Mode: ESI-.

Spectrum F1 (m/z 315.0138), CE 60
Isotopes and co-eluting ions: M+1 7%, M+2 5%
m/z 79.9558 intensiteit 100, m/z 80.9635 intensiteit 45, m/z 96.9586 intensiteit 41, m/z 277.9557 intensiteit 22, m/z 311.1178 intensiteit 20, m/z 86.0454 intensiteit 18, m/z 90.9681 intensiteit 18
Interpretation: Reads as inorganic or metal-containing ion. Elutes at 94 s.

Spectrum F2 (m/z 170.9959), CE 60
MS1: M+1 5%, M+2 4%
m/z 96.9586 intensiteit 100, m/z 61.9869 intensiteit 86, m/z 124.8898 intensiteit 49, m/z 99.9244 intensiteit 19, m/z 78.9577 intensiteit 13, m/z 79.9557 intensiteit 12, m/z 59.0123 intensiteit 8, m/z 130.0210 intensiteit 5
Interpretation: Reads as inorganic or metal-containing ion. Elutes at 94 s.

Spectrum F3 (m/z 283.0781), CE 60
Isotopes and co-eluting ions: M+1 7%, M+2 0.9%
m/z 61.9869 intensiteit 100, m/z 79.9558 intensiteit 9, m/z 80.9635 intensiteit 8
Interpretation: Reads as inorganic or metal-containing ion. Elutes at 96 s.

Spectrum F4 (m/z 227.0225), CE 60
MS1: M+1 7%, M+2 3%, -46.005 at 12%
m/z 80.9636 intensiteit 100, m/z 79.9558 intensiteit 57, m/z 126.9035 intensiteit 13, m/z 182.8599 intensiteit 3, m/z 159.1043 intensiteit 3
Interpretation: Reads as inorganic or metal-containing ion. Elutes at 96 s.

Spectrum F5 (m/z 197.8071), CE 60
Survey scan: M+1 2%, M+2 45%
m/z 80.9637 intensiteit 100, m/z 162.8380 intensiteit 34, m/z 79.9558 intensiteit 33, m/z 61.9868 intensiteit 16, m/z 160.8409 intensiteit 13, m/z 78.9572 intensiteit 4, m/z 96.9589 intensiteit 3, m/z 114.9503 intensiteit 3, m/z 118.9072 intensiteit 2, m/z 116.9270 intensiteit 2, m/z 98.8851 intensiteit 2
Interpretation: Reads as inorganic or metal-containing ion. Elutes at 98 s.

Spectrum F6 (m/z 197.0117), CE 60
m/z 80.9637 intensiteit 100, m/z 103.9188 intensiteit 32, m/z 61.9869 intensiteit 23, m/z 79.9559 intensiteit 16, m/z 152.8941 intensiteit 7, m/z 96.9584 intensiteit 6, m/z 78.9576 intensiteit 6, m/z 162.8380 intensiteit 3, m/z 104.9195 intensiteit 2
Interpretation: Reads as inorganic or metal-containing ion. The spectrum may be mixed. Elutes at 98 s.

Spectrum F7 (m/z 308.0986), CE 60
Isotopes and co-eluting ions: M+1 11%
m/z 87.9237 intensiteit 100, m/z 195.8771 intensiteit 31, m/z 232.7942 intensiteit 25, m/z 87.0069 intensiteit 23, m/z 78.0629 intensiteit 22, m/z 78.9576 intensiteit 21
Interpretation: Ion formula C11H18NO9-; adduct and structure open. A better scan would help confirm this. Some main peaks are unassigned, so the spectrum may be mixed. Elutes at 99 s.

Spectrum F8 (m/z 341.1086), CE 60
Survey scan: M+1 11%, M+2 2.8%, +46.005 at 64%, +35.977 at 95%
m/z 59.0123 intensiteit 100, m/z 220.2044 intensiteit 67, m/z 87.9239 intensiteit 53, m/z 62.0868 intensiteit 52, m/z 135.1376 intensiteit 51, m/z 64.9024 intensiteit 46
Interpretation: C12H21O11-; most likely C12H22O11 as [M-H]-. No structure assigned. Some main peaks are unassigned, so the spectrum may be mixed. Elutes at 101 s.

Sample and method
Organism: Rattus norvegicus
MS platform: Thermo Q Exactive Orbitrap
Health: CCl4-induced liver fibrosis
Time: 2 weeks
Material: feces
Dose: 100 mg/kg body weight
Sample: sample source: Sily
Data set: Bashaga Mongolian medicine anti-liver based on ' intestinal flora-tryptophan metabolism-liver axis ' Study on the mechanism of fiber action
